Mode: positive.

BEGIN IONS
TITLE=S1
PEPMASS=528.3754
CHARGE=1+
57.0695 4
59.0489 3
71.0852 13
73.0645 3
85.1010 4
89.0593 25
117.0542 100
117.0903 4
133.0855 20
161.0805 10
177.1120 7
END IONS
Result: [M+NH4]+ of C25H50O10; best candidate, uncertain: CCCCCCCCOCCOCCOCCOCCOCCOCCOCCOCC(=O)OC. Class: Carboxylic acids and derivatives. tR 9.2 min.
Candidates for C25H50O10 [M+NH4]+, with the chance of each: CCCCCCCCOCCOCCOCCOCCOCCOCCOCCOCC(=O)OC 0.60; something else 0.40
Peaks: 177.1120 = C8H17O4+; 161.0805 = C7H13O4+; 133.0855 = C6H13O3+; 117.0903 = C6H13O2+; 117.0542 = C5H9O3+; 89.0593 = C4H9O2+; 85.1010 = C6H13+; 71.0852 = C5H11+

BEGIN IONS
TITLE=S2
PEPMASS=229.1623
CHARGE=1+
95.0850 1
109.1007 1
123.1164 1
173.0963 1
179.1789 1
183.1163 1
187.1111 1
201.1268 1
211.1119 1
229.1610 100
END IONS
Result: Tentative composition C13H25OS+. This spectrum alone may not be enough to confirm it. tR 7.9 min.

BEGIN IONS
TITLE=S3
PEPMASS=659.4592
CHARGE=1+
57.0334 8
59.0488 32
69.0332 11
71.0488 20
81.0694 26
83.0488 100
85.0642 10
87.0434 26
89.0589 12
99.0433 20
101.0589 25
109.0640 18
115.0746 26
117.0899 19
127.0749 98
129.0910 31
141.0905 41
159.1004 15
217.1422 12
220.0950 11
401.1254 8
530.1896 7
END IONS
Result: Tentative composition C32H67O13+. tR 7.2 min.
Peaks: 217.1422 = C11H21O4+; 159.1004 = C8H15O3+; 141.0905 = C8H13O2+; 129.0910 = C7H13O2+; 127.0749 = C7H11O2+; 117.0899 = C6H13O2+; 115.0746 = C6H11O2+; 109.0640 = C7H9O+; 101.0589 = C5H9O2+; 99.0433 = C5H7O2+; 89.0589 = C4H9O2+; 87.0434 = C4H7O2+; 85.0642 = C5H9O+; 83.0488 = C5H7O+; 81.0694 = C6H9+; 71.0488 = C4H7O+; 69.0332 = C4H5O+; 59.0488 = C3H7O+; 57.0334 = C3H5O+

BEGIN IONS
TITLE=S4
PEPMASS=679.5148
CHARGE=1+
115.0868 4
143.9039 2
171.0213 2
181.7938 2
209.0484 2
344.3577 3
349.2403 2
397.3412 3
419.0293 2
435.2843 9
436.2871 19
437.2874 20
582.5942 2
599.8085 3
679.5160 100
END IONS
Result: Tentative composition C37H70N2NaO7+. The selected precursor is its M+2 isotope peak. tR 12.9 min.

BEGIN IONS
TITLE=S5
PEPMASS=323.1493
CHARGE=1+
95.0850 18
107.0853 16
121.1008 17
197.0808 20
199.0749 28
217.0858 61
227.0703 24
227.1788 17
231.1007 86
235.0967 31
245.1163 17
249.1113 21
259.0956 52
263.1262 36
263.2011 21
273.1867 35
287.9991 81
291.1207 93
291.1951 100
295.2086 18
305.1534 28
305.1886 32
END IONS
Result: Tentative composition C17H23O6+. tR 8.3 min.
Peaks: 291.1207 = C16H19O5+ (loss of CH4O); 263.1262 = C15H19O4+ (loss of C2H4O2); 259.0956 = C15H15O4+ (loss of C2H8O2); 249.1113 = C14H17O4+ (loss of C3H6O2); 245.1163 = C15H17O3+ (loss of C2H6O3); 235.0967 = C13H15O4+ (loss of C4H8O2); 231.1007 = C14H15O3+ (loss of C3H8O3); 227.0703 = C14H11O3+ (loss of C3H12O3); 217.0858 = C13H13O3+; 197.0808 = C10H13O4+; 121.1008 = C9H13+; 107.0853 = C8H11+; 95.0850 = C7H11+

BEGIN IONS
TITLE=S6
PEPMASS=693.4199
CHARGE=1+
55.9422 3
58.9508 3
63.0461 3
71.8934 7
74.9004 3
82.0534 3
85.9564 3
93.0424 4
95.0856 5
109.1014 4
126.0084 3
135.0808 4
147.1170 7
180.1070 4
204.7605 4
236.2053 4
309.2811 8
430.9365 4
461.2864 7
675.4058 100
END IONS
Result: Tentative composition C36H62NaO11+. tR 11.1 min.
Peaks: 675.4058 = C36H60NaO10+ (loss of H2O); 461.2864 = C25H42NaO6+; 147.1170 = C11H15+; 109.1014 = C8H13+; 95.0856 = C7H11+

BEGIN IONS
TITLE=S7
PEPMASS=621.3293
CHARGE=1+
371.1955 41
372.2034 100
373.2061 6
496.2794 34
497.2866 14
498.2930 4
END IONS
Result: Tentative formulas, best first: C34H45N4O7+ (94% of fragment height). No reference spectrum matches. tR 7.5 min.

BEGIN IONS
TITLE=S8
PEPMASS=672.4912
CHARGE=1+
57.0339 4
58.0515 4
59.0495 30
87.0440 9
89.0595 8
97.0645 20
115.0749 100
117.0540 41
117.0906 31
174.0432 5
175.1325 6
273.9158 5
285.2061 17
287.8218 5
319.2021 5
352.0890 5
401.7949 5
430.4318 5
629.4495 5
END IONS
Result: Ion C33H70NO12+, likely [M+NH4]+ of C33H66O12; structure open. Class: Organooxygen compounds. tR 8.9 min.
Candidates, with the chance of each: CC(O)COC(C)COC(C)COC(C)COC(C)COC(C)COC(C)COC(C)COC(C)COC(C)COCC1CO1 as [M+NH4]+ (in silico) 0.15; CC(O)COC(C)COC(C)COCCN(CCOCC(C)OCC(C)OCC(C)O)CCOC(C)COC(C)COC(C)CO as [M+H]+ 0.13; something else 0.72
Peaks: 285.2061 = C16H29O4+; 175.1325 = C9H19O3+; 117.0906 = C6H13O2+; 117.0540 = C5H9O3+; 115.0749 = C6H11O2+; 97.0645 = C6H9O+; 89.0595 = C4H9O2+; 87.0440 = C4H7O2+; 59.0495 = C3H7O+; 57.0339 = C3H5O+

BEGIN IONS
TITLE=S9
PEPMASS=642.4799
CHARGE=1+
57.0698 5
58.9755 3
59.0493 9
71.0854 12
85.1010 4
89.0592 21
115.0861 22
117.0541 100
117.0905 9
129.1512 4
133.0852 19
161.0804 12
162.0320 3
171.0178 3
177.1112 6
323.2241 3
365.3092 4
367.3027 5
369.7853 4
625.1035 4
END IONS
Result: Tentatively CCCCCCCCCCCCCOCCOCCOCCOCCOCCOCCOCCOCCOCC(=O)OC or a related isomer (C32H64O11, [M+NH4]+). Class: Carboxylic acids and derivatives. tR 10.6 min.
Candidates for C32H64O11 [M+NH4]+, with the chance of each: CCCCCCCCCCCCCOCCOCCOCCOCCOCCOCCOCCOCCOCC(=O)OC 0.53; something else 0.47
Peaks: 177.1112 = C8H17O4+; 161.0804 = C7H13O4+; 133.0852 = C6H13O3+; 117.0905 = C6H13O2+; 117.0541 = C5H9O3+; 89.0592 = C4H9O2+; 71.0854 = C5H11+; 59.0493 = C3H7O+; 57.0698 = C4H9+

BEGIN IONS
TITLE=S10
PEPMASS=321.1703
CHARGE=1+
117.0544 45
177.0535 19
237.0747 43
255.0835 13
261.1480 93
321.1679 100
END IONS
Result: Ion C18H25O5+, likely [M+H]+ of C18H24O5; structure open. tR 7.6 min.
Peaks: 321.1679 = precursor; 261.1480 = C16H21O3+ (loss of C2H4O2); 237.0747 = C12H13O5+ (loss of C6H12); 177.0535 = C10H9O3+; 117.0544 = C5H9O3+

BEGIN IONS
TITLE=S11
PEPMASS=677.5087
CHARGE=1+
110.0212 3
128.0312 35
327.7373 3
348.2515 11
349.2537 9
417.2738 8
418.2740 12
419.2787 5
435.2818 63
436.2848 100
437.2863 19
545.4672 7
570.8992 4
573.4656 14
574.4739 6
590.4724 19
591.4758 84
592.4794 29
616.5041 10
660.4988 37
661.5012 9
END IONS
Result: Ion C37H70N2NaO7+, likely [M+Na]+ of C37H70N2O7; structure open. tR 12.7 min.

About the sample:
Source given for the study: environmental samples
Mass spectrometer: LTQ Orbitrap Elite
Extract: PPL solid-phase extraction
Site: Tijuana River
Setting: river water (Tijuana River)
Material: seawater or river water
Method: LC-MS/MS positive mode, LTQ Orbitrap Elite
Latitude and longitude as deposited: 32.55 N, 117.08 W
Study: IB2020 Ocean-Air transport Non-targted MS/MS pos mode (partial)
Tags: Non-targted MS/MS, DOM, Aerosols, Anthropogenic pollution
